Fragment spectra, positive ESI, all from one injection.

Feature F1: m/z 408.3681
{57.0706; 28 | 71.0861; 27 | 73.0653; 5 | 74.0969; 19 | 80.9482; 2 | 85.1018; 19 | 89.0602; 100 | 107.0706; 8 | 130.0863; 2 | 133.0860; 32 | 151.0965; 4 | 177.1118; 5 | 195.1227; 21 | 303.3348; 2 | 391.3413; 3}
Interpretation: [M+NH4]+ of C22H46O5; a weak lead is 2-[2-[2-(2-tetradecoxyethoxy)ethoxy]ethoxy]ethanol, CCCCCCCCCCCCCCOCCOCCOCCOCCO or something close to it. Class: Organooxygen compounds. Retention time: 658 s.
Annotated peaks: 57.0706 C4H9+; 71.0861 C5H11+; 73.0653 C4H9O+; 85.1018 C6H13+; 107.0706 C4H11O3+; 151.0965 C6H15O4+; 195.1227 C8H19O5+
Structure candidates for C22H46O5 [M+NH4]+, most likely first: 2-[2-[2-(2-tetradecoxyethoxy)ethoxy]ethoxy]ethanol, CCCCCCCCCCCCCCOCCOCCOCCOCCO (68%); something else (32%)

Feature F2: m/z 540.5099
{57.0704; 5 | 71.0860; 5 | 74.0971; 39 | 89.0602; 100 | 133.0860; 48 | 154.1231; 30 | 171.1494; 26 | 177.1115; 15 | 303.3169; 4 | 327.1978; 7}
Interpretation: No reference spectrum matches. No formula scored well. By mass alone: 171.1494 C9H19N2O+, 154.1231 C9H16NO+, 133.0860 C6H13O3+, 89.0602 C4H9O2+, 71.0860 C5H11+, 57.0704 C4H9+. Commonly read as 133.0860 (polyethylene glycol unit), 89.0602 (polyethylene glycol unit), though other structures fit. Retention time: 659 s.

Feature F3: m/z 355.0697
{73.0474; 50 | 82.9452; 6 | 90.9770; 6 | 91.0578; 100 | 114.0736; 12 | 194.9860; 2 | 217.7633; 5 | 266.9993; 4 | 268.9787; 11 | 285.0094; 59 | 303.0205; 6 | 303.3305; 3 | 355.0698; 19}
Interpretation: Likely siloxane background ion. Retention time: 692 s.

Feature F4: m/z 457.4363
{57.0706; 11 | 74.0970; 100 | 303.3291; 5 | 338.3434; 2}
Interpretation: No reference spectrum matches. Tentative formulas, best first: C27H57N2O3+ (score 0.58, explains 56%). If right, neutral C27H56N2O3, [M+H]+. Under C27H57N2O3+: fragment formulas: 74.0970 C4H12N+, 57.0706 C4H9+. Retention time: 667 s.

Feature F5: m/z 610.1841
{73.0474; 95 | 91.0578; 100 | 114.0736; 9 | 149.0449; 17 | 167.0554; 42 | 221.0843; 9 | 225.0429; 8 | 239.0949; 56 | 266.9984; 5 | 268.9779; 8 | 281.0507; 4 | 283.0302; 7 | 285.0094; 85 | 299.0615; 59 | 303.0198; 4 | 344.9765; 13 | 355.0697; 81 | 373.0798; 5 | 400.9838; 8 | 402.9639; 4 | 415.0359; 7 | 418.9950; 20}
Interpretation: Likely siloxane background ion. Retention time: 692 s.

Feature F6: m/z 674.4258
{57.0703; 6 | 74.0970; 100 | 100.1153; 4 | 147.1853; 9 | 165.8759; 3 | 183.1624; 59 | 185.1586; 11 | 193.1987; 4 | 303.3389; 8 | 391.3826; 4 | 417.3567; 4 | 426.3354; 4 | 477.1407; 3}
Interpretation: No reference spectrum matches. Tentative formulas, best first: C38H60NO9+ (score 0.42, explains 56%). By mass alone: 74.0970 C4H12N+, 57.0703 C4H9+. Retention time: 666 s.

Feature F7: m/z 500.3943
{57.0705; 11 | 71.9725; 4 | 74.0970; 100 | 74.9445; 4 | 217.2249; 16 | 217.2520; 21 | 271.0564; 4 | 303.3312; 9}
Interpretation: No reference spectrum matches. Tentative formulas, best first: C28H54NO6+ (score 0.46, explains 43%). By mass alone: 74.0970 C4H12N+, 57.0705 C4H9+. Retention time: 662 s.

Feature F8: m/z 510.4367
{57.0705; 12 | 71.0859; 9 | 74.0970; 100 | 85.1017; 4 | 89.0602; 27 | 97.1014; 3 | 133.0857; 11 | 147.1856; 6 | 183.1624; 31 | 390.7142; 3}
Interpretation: Best ion formula, uncertain: C27H60NO7+. Retention time: 670 s.
Annotated peaks: 57.0705 C4H9+; 71.0859 C5H11+

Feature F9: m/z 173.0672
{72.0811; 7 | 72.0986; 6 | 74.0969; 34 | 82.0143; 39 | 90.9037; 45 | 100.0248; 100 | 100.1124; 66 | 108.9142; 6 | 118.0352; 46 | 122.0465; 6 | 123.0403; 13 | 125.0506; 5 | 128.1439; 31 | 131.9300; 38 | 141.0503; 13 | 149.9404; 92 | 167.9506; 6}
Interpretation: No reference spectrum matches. No formula scored well. Retention time: 671 s.

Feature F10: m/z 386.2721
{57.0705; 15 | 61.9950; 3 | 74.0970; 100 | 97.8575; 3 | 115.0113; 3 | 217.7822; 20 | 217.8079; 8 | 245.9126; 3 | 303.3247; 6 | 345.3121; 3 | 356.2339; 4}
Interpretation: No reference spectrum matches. Tentative formulas, best first: C21H40NO3S+ (score 0.11, explains 29%). By mass alone: 74.0970 C4H12N+. Retention time: 691 s.

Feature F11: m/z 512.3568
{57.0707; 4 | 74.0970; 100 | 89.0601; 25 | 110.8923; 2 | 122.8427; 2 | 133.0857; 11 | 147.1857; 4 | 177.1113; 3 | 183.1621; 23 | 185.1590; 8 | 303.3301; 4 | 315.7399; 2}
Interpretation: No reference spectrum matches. Tentative formulas, best first: C28H50NO7+ (score 0.08, explains 50%). By mass alone: 89.0601 C4H9O2+, 74.0970 C4H12N+. Commonly read as 89.0601 (polyethylene glycol unit), though other structures fit. Retention time: 669 s.

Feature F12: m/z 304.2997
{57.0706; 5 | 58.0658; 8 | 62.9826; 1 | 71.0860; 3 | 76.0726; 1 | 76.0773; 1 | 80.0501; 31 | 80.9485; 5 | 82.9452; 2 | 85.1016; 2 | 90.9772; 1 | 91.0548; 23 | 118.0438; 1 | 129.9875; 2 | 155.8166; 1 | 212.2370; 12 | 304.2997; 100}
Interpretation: [M]+ of C21H38N; probably Benzododecinium, CCCCCCCCCCCC[N+](C)(C)Cc1ccccc1 or a near isomer. Retention time: 689 s.
Annotated peaks: 57.0706 C4H9+; 58.0658 C3H8N+; 71.0860 C5H11+; 80.0501 C5H6N+; 85.1016 C6H13+; 91.0548 C7H7+; 212.2370 C14H30N+ loss of C7H8; 304.2997 precursor
Structure candidates for C21H38N [M]+, most likely first: Benzododecinium, CCCCCCCCCCCC[N+](C)(C)Cc1ccccc1 (71%); Cetylpyridinium, CCCCCCCCCCCCCCCC[n+]1ccccc1 (6%); something else (23%)

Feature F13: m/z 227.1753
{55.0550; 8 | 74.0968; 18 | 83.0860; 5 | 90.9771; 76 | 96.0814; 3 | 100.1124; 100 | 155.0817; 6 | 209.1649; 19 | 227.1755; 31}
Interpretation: Ion C12H23N2O2+, likely [M+H]+ of C12H22N2O2; structure open. Retention time: 681 s.
Annotated peaks: 55.0550 C4H7+; 74.0968 C4H12N+; 83.0860 C6H11+; 100.1124 C6H14N+; 155.0817 C7H11N2O2+ loss of C5H12; 209.1649 C12H21N2O+ loss of H2O; 227.1755 precursor
Structure candidates for C12H22N2O2 [M+H]+, most likely first: 1,8-diazacyclotetradecane-2,7-dione, O=C1CCCCC(=O)NCCCCCCN1 (37%); something else (63%)

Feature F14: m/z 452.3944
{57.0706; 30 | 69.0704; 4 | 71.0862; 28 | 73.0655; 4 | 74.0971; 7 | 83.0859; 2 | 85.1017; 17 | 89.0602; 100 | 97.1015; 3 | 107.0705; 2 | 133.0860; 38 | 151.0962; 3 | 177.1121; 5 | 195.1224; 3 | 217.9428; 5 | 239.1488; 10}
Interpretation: [M+NH4]+ of C24H50O6; a weak lead is CCCCCCCCCCCCCCOCCOCCOCCOCCOCCO or something close to it. Class: Organooxygen compounds. Retention time: 657 s.
Annotated peaks: 57.0706 C4H9+; 71.0862 C5H11+; 85.1017 C6H13+; 239.1488 C10H23O6+
Structure candidates for C24H50O6 [M+NH4]+, most likely first: CCCCCCCCCCCCCCOCCOCCOCCOCCOCCO (54%); something else (46%)

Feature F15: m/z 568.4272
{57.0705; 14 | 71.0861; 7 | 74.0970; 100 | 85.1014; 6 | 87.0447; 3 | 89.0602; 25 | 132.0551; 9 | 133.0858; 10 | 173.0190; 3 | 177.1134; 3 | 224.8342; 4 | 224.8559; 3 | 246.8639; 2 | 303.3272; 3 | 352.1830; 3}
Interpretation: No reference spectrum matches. No formula scored well. By mass alone: 133.0858 C6H13O3+, 89.0602 C4H9O2+, 85.1014 C6H13+, 74.0970 C4H12N+, 71.0861 C5H11+. Commonly read as 89.0602 (polyethylene glycol unit), though other structures fit. Retention time: 681 s.

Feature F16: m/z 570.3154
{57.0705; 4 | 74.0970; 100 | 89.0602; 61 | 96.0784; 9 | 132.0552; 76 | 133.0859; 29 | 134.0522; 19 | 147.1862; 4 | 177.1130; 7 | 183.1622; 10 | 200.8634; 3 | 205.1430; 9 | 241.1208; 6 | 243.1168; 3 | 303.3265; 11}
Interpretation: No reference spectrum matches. Tentative formulas, best first: C27H50NNaO8P+ (score 0.08, explains 77%). By mass alone: 133.0859 C6H13O3+, 89.0602 C4H9O2+, 74.0970 C4H12N+. Commonly read as 133.0859 (polyethylene glycol unit), 89.0602 (polyethylene glycol unit), though other structures fit. Retention time: 662 s.

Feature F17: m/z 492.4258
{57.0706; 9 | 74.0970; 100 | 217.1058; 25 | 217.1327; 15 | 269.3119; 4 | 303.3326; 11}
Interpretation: Best ion formula, uncertain: C27H58NO6+. This ion alone may not settle the call. Retention time: 668 s.
Annotated peaks: 57.0706 C4H9+; 74.0970 C4H12N+

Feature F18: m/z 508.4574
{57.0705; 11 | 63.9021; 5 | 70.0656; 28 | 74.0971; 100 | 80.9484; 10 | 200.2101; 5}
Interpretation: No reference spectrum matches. No formula scored well. By mass alone: 74.0971 C4H12N+, 70.0656 C4H8N+, 57.0705 C4H9+. Commonly read as 70.0656 (proline immonium), though other structures fit. Retention time: 678 s.

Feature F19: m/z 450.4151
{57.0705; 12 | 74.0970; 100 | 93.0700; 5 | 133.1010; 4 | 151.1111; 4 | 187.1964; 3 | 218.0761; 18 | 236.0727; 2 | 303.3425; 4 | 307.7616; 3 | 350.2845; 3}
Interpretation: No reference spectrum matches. No formula scored well. By mass alone: 93.0700 C7H9+, 74.0970 C4H12N+. Retention time: 671 s.

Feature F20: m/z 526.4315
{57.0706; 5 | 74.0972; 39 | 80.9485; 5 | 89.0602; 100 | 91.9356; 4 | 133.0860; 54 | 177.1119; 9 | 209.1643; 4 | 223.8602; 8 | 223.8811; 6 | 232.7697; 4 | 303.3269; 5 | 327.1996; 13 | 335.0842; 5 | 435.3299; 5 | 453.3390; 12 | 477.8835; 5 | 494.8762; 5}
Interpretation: The ion is C27H60NO8+. A better scan would help confirm this. Retention time: 662 s.
Annotated peaks: 57.0706 C4H9+

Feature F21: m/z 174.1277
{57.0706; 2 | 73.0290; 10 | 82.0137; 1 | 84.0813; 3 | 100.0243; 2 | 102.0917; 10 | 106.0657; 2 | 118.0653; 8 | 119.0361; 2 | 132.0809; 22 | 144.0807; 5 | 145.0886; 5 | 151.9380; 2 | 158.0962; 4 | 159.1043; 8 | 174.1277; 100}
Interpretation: Likely 2,2,4-Trimethyl-1,2-dihydroquinoline, CC1=CC(C)(C)Nc2ccccc21 (C12H15N, [M+H]+). Class: Quinolines and derivatives. Retention time: 684 s.
Annotated peaks: 57.0706 C4H9+; 84.0813 C5H10N+ loss of C7H6; 106.0657 C7H8N+ loss of C5H8; 118.0653 C8H8N+ loss of C4H8; 132.0809 C9H10N+ loss of C3H6; 144.0807 C10H10N+ loss of C2H6; 145.0886 C10H11N+•; 158.0962 C11H12N+ loss of CH4; 159.1043 C11H13N+•; 174.1277 precursor
Structure candidates for C12H15N [M+H]+, most likely first: 2,2,4-Trimethyl-1,2-dihydroquinoline, CC1=CC(C)(C)Nc2ccccc21 (76%); something else (24%)

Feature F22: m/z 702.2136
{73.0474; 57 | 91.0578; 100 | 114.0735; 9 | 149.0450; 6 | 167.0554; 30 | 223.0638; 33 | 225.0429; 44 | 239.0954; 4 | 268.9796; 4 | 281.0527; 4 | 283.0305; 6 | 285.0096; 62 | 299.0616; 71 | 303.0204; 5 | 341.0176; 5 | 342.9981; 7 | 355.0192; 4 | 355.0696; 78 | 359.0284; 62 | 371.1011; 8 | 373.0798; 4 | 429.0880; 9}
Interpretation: Likely siloxane background ion. Retention time: 689 s.

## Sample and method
Source given for the study: environmental samples
Acquired on: Q Exactive
Sample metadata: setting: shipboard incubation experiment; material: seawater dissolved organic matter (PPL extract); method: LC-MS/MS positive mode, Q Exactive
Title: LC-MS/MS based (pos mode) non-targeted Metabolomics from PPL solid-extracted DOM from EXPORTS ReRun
